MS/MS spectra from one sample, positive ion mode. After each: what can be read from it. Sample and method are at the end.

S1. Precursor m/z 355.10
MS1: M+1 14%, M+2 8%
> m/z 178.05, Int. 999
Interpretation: Tentatively 2-amino-3-prop-2-enylsulfinylpropanoic acid, C=CC[S+]([O-])CC(N)C(=O)O (C6H11NO3S, [2M+H]+). This ion alone may not settle the call. (p = 0.56). tR 420 s. Energy setting: 35.

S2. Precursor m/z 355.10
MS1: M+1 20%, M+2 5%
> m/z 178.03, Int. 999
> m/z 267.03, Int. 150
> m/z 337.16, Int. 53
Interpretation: Tentatively 2-amino-3-prop-2-enylsulfinylpropanoic acid, C=CC[S+]([O-])CC(N)C(=O)O (C6H11NO3S, [2M+H]+). This ion alone may not settle the call. (p = 0.55). tR 422 s. Energy setting: 35.

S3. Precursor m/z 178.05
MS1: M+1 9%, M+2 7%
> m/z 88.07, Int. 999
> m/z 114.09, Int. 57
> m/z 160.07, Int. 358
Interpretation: Ion formula probably C6H12NO3S+. This scan alone may not settle the call. tR 422 s. Energy setting: 35.

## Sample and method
Listed for the study as a whole: Allium tuberosum, Allium fistulosum x Allium tuberosum, Allium fistulosum, blank sample
Instrument: LTQ-FT (Thermo Fisher Scientific)
Sample: cultivar: Nissatonegi; tissue: leaf; organism: Allium fistulosum
Project: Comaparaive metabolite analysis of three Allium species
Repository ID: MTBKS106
